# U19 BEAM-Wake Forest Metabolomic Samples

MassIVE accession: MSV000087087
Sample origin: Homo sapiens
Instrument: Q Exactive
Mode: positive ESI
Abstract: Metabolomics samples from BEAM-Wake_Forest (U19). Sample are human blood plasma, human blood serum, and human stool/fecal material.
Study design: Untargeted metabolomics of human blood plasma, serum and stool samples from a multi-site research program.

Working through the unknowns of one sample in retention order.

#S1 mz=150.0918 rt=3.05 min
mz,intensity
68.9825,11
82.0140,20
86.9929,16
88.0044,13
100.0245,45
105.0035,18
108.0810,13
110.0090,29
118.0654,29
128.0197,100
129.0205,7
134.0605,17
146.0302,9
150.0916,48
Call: Tentative composition C9H12NO+. Another ion of the same compound would help confirm this. Much of the strong signal is not assigned to this ion.

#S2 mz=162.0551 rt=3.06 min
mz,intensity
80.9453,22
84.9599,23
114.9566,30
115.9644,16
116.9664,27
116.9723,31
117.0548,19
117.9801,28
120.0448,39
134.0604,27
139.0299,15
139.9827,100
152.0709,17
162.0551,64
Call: Tentative composition C9H8NO2+. Possibly formed in the source. Much of the strong signal is not assigned to this ion.

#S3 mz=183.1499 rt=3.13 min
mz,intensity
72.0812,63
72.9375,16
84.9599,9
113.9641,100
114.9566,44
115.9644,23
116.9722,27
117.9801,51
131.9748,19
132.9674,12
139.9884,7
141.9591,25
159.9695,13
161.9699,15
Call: Ion C10H19N2O+, likely [M+H]+ of C10H18N2O; structure open. Much of the strong signal is not assigned to this ion.

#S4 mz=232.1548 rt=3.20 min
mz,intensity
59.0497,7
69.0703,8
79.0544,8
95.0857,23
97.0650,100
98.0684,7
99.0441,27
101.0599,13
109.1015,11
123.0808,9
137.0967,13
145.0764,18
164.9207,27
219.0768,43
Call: Ion C11H22NO4+, likely [M+NH4]+ of C11H18O4; structure open.
Assigned peaks: 59.0497: C3H7O+; 69.0703: C5H9+; 79.0544: C6H7+; 95.0857: C7H11+; 97.0650: C6H9O+; 99.0441: C5H7O2+; 101.0599: C5H9O2+; 109.1015: C8H13+; 123.0808: C8H11O+; 137.0967: C9H13O+

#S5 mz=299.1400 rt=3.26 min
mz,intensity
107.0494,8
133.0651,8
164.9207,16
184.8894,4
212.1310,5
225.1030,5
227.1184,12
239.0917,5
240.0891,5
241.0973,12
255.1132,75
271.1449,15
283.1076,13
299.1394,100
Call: Ion C17H19N2O3+, likely [M+H]+ of C17H18N2O3; structure open.
Assigned peaks: 107.0494: C7H7O+; 133.0651: C9H9O+; 225.1030: C14H13N2O+; 227.1184: C14H15N2O+; 241.0973: C14H13N2O2+; 255.1132: C15H15N2O2+; 271.1449: C16H19N2O2+; 283.1076: C16H15N2O3+; 299.1394: C17H19N2O3+ precursor
Structure candidates for C17H18N2O3 [M+H]+, most likely first: 0.24 COc1c2c(cc3c(C)cc(=O)n(C)c13)c(C)cc(=O)n2C; 0.04 CCc1cc(=O)n(C)c2c3c4c(cc12)C(C)=CC(O)N4CO3; 0.72 something else

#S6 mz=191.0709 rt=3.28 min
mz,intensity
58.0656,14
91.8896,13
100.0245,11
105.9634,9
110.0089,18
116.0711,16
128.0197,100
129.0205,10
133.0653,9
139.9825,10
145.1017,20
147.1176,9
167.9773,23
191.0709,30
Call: Tentative composition C11H11O3+. This scan alone may not settle the call. Much of the strong signal is not assigned to this ion.

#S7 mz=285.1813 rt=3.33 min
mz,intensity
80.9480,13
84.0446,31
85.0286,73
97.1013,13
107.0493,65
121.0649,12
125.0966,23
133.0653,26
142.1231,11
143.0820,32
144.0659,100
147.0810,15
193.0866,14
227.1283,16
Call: Ion C14H25N2O4+, likely [M+H]+ of C14H24N2O4; structure open.
Assigned peaks: 84.0446: C4H6NO+; 85.0286: C4H5O2+; 97.1013: C7H13+; 107.0493: C7H7O+; 121.0649: C8H9O+; 125.0966: C8H13O+; 133.0653: C9H9O+; 142.1231: C8H16NO+; 143.0820: C6H11N2O2+; 144.0659: C6H10NO3+; 147.0810: C10H11O+; 193.0866: C11H13O3+; 227.1283: C12H19O4+
Structure candidates for C14H24N2O4 [M+H]+, most likely first: 0.19 CCCCCC=CC(=O)NC(CCC(N)=O)C(=O)OC (in silico); 0.81 something else

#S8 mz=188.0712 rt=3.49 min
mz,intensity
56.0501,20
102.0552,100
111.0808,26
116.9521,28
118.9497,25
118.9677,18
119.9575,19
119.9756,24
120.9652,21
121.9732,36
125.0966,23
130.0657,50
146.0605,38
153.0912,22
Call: Tentative composition C11H10NO2+. This scan alone may not settle the call. Much of the strong signal is not assigned to this ion.

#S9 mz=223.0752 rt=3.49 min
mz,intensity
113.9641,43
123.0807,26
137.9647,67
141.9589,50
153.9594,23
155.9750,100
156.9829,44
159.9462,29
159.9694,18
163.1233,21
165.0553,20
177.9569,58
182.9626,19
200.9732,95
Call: No confident match or formula.

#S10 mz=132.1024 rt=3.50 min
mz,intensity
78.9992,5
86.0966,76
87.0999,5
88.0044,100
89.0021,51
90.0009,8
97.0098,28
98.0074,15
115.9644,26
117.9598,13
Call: Ion C6H14NO2+, likely [M+H]+ of C6H13NO2; structure open. Much of the strong signal is not assigned to this ion.

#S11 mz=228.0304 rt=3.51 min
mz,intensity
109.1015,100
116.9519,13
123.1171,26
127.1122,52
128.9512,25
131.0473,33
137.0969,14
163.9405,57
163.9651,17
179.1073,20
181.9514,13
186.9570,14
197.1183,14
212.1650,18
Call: Unassigned.

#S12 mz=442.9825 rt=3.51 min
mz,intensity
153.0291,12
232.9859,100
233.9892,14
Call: Likely inorganic or metal-containing ion.

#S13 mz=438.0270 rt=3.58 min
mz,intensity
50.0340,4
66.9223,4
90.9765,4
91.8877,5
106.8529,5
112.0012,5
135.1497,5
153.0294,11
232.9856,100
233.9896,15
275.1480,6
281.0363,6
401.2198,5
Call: Likely inorganic or metal-containing ion.

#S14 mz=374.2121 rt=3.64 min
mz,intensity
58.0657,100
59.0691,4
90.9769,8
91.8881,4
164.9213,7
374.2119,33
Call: Ranked ion formulas (unconfirmed): C25H28NO2+ 0.74. Small ions: 58.0657 C3H8N+.

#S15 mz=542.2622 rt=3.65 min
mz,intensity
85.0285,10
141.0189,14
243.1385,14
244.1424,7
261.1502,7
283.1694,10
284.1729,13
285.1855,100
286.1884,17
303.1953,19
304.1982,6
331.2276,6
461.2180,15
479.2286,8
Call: Tentative composition C26H40NO11+.
Assigned peaks: 85.0285: C4H5O2+; 141.0189: C6H5O4+; 243.1385: C16H19O2+; 283.1694: C19H23O2+; 285.1855: C19H25O2+; 303.1953: C19H27O3+; 331.2276: C21H31O3+; 461.2180: C25H33O8+; 479.2286: C25H35O9+
